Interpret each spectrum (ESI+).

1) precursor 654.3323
133.107|2%; 147.122|4%; 169.080|3%; 173.082|2%; 227.046|3%; 239.048|6%; 243.201|2%; 267.117|2%; 296.113|3%; 307.194|2%; 319.101|2%; 337.019|15%; 337.153|2%; 339.040|3%; 355.022|2%; 386.325|2%; 393.086|31% (C15H23O8P2+); 394.081|3%; 449.170|2%; 469.132|6%; 471.137|2%; 525.181|34% (C25H35O8P2+); 526.178|10% (C24H34NO8P2+); 581.160|3%; 581.243|100% (C29H43O8P2+); 581.374|2%; 582.184|3%; 582.243|38%; 583.250|10%; 583.404|3%; 637.174|3%; 637.218|3%; 637.303|68% (C33H51O8P2+); 638.310|16%; 638.413|2%; 639.318|8%
Call: Best ion formula, uncertain: C33H54NO8P2+. The call may need more than this one scan. Elutes at 456 s.
Ranked candidates for C33H50O8P2 [M+NH4]+: CC(C)(C)c1ccc(OP2(=O)OCC3(CO2)COP(=O)(Oc2ccc(C(C)(C)C)cc2C(C)(C)C)OC3)c(C(C)(C)C)c1, p=30%; something else, p=70%

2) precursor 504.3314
121.097|6%; 162.125|5%; 168.927|7%; 169.107|5%; 171.012|5%; 179.109|5%; 190.118|14%; 191.119|8%; 194.124|5%; 208.133|10% (C12H18NO2+); 209.134|5% (C16H17+); 210.122|5%; 216.076|4%; 216.101|9% (C13H14NO2+); 218.124|5%; 236.099|9%; 236.131|28%; 248.095|5%; 252.160|7% (C14H22NO3+); 254.138|13% (C13H20NO4+); 254.812|8%; 288.188|6%; 303.224|5%; 305.169|9%; 332.184|18% (C19H26NO4+); 333.168|5% (C19H25O5+); 388.223|12%; 389.259|4%; 393.214|5%; 397.236|6%; 423.233|6%; 444.193|4%; 444.308|50% (C27H42NO4+); 445.315|20%; 446.320|5%; 504.329|100% (C29H46NO6+ (precursor))
Call: Best ion formula, uncertain: C29H46NO6+. Elutes at 460 s.

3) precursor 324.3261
107.123|6%; 121.066|4%; 135.043|3%; 142.122|5% (C8H16NO+); 242.095|4%; 242.183|2%; 242.249|100% (C15H32NO+); 243.250|24%; 243.292|4%; 324.327|23% (C21H42NO+ (precursor))
Call: Best ion formula, uncertain: C21H42NO+. Elutes at 479 s.
Ranked candidates for C21H41NO [M+H]+: N-cyclohexyl-2-propan-2-yldodecanamide, CCCCCCCCCCC(C(=O)NC1CCCCC1)C(C)C, p=11%; something else, p=89%

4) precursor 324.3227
102.075|5%; 121.100|5% (C9H13+); 166.992|4%; 199.970|8%; 201.956|3%; 228.220|6%; 240.165|4%; 242.157|3%; 242.205|12%; 242.246|100% (C15H32NO+); 243.205|8%; 243.245|13%; 251.208|3%; 279.087|4%; 282.320|4%; 284.250|5%; 322.252|4%; 324.321|21%
Call: Composition C21H42NO+; not identified further. A better scan would help confirm this. Elutes at 480 s.
Ranked candidates for C21H41NO [M+H]+: N-cyclohexyl-2-propan-2-yldodecanamide, CCCCCCCCCCC(C(=O)NC1CCCCC1)C(C)C, p=6%; something else, p=94%

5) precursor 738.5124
97.076|10%; 107.088|13%; 109.097|18%; 120.968|30% (C2H2O4P+); 121.085|11% (C5H13O3+); 124.123|12%; 132.041|10%; 149.133|11% (C11H17+); 163.154|10%; 164.009|95% (C4H7NO4P+); 164.047|10% (C5H11NO3P+); 176.162|11%; 197.160|9%; 209.097|10% (C15H13O+); 234.119|9%; 245.228|9% (C18H29+); 263.235|21% (C18H31O+); 265.263|21%; 277.238|9% (C15H33O4+); 308.272|9%; 309.291|9%; 337.262|9%; 433.299|10%; 575.488|33%; 576.476|13%; 576.520|17%; 597.491|48% (C39H65O4+); 598.481|29%; 599.495|18%; 601.427|9%; 601.524|100%; 695.449|21%; 695.491|14%; 696.461|16% (C38H67NO8P+); 735.461|15%; 736.521|9%
Call: Best ion formula, uncertain: C41H73NO8P+. A better scan would help confirm this. Elutes at 481 s.

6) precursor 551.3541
121.064|5%; 130.099|4%; 139.075|34% (C8H11O2+); 153.066|4%; 167.070|50% (C9H11O3+); 169.065|7% (C12H9O+); 183.061|8%; 184.081|4%; 185.080|100%; 186.091|4%; 226.049|4%; 233.120|4%; 238.062|4%; 245.108|4%; 267.096|10%; 280.177|5%; 287.951|4%; 291.144|4% (C13H23O7+); 305.178|10%; 309.170|3%; 319.189|4%; 319.246|4% (C17H35O5+); 325.078|4%; 379.211|28% (C19H32NaO6+); 379.261|3%; 380.211|4%; 437.193|9%; 437.232|9%; 439.238|24%; 440.243|7%; 480.319|3%; 491.329|37%; 492.328|16%; 492.367|10%; 548.560|4%; 549.344|11%
Call: C29H52NaO8+; most likely C29H52O8 as [M+Na]+. No structure assigned. Elutes at 491 s.

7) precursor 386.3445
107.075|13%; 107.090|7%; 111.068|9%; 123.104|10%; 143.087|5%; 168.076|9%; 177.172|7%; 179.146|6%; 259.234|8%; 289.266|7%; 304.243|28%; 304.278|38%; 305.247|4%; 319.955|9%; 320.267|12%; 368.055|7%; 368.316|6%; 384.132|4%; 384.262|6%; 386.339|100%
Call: Best ion formula, uncertain: C26H44NO+. A better scan would help confirm this. Elutes at 495 s.

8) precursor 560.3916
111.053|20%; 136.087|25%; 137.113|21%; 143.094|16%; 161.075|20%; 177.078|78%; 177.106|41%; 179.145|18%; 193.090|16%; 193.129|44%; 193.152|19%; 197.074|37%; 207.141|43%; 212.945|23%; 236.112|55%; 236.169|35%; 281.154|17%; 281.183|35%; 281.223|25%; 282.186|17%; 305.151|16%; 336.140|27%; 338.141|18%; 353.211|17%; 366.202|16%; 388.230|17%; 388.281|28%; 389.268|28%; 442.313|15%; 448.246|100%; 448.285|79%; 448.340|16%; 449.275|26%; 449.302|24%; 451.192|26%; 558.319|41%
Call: Best ion formula, uncertain: C31H55NNaO6+. A better scan would help confirm this. Elutes at 499 s.

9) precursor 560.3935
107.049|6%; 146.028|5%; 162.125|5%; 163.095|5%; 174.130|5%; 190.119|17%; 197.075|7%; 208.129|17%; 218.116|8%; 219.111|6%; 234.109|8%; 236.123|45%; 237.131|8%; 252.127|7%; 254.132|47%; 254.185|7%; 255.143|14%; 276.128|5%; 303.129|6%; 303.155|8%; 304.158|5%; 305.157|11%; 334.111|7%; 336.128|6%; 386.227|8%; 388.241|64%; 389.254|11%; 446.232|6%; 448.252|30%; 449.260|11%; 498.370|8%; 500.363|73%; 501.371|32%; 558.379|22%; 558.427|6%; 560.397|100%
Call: Best ion formula, uncertain: C31H55NNaO6+. A better scan would help confirm this. Elutes at 504 s.

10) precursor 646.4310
147.109|4%; 161.137|4%; 189.134|5%; 190.116|4%; 200.140|4% (C12H19NNa+); 216.095|6%; 216.145|6%; 217.128|5%; 218.089|4%; 218.155|7% (C14H20NO+); 232.136|5%; 234.154|9%; 235.134|8% (C14H19O3+); 244.129|5%; 253.151|4%; 262.142|17%; 263.149|9% (C12H23O6+); 263.181|5% (C20H23+); 280.156|18% (C15H22NO4+); 281.115|4%; 298.165|6% (C15H24NO5+); 302.140|5% (C17H20NO4+); 307.240|4%; 362.156|4% (C17H25NNaO6+); 473.272|4%; 474.285|9% (C25H41NNaO6+); 475.299|5% (C26H44NaO6+); 478.322|5%; 526.392|12% (C33H52NO4+); 534.300|9% (C27H45NNaO8+); 585.368|4%; 586.416|52%; 587.417|15%; 643.493|5%; 644.424|5%; 646.434|100% (C35H61NNaO8+ (precursor))
Call: Best ion formula, uncertain: C35H61NNaO8+. A better scan would help confirm this. Elutes at 504 s.

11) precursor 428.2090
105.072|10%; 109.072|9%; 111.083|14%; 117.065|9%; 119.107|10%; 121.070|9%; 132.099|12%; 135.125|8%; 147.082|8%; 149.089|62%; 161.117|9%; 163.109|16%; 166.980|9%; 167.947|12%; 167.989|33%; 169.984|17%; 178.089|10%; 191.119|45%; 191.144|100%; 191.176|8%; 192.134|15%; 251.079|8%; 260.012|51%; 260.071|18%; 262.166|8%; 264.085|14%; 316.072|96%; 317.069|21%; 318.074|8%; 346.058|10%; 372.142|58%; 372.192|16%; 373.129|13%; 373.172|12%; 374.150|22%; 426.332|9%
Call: Best ion formula, uncertain: C25H34NOS2+. A better scan would help confirm this. Elutes at 516 s.

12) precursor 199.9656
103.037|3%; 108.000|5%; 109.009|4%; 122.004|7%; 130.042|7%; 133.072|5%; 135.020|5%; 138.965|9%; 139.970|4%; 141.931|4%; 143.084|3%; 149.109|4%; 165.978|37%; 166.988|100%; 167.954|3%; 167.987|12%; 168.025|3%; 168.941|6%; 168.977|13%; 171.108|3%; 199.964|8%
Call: Best ion formula, uncertain: C7H6NS3+. A better scan would help confirm this. Some main peaks are unassigned, so the spectrum may be mixed. Elutes at 522 s.

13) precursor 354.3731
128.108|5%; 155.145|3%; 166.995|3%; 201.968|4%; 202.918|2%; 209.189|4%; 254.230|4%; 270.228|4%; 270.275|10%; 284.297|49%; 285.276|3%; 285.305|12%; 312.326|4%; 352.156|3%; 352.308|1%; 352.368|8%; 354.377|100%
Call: Tentative formulas, best first: C23H48NO+, score 0.37. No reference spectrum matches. Elutes at 526 s.

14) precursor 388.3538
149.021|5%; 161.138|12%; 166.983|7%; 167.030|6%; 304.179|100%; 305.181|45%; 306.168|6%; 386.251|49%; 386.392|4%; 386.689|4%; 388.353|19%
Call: Best ion formula, uncertain: C26H46NO+. A better scan would help confirm this. Some main peaks are unassigned, so the spectrum may be mixed. Elutes at 530 s.

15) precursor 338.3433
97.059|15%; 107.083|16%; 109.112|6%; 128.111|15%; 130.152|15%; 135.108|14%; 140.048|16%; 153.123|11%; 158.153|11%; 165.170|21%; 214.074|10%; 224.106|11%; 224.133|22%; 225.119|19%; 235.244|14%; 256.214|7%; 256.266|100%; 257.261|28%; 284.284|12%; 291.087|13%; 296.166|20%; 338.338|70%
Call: Composition C22H44NO+; not identified further. A better scan would help confirm this. Some main peaks are unassigned, so the spectrum may be mixed. Elutes at 531 s.

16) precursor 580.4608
107.044|6%; 109.068|6%; 139.086|5%; 150.095|11%; 163.110|34%; 165.122|6%; 166.091|6%; 181.115|5%; 189.094|5%; 190.119|32%; 191.106|10% (C12H15O2+); 192.137|25% (C12H18NO+); 193.146|7%; 194.130|6%; 195.110|5%; 210.149|6% (C12H20NO2+); 218.114|15%; 219.111|8%; 225.077|6% (C11H13O5+); 236.124|21%; 237.119|6%; 238.096|5%; 238.126|5%; 246.104|8%; 254.140|5% (C13H20NO4+); 262.101|6%; 263.108|6%; 264.124|100% (C14H18NO4+); 265.098|7%; 265.123|13% (C18H17O2+); 265.223|5%; 295.125|5%; 338.188|8%; 349.191|5%; 417.240|5%; 441.281|5%
Call: Best ion formula, uncertain: C34H62NO6+. Another ion of the same compound would help confirm this. Elutes at 535 s.

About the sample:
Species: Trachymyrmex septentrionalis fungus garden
Mass spectrometer: maXis
Material: fungus garden
Latitude and longitude as deposited: 33.08 N, 81.77 W
Method: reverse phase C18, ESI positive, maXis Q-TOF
Extract: dichloromethane-methanol 2:1
Project: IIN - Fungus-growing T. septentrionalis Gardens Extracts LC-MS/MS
Keywords: Trachymyrmex septentrionalis, Fungus-growing ants
Repository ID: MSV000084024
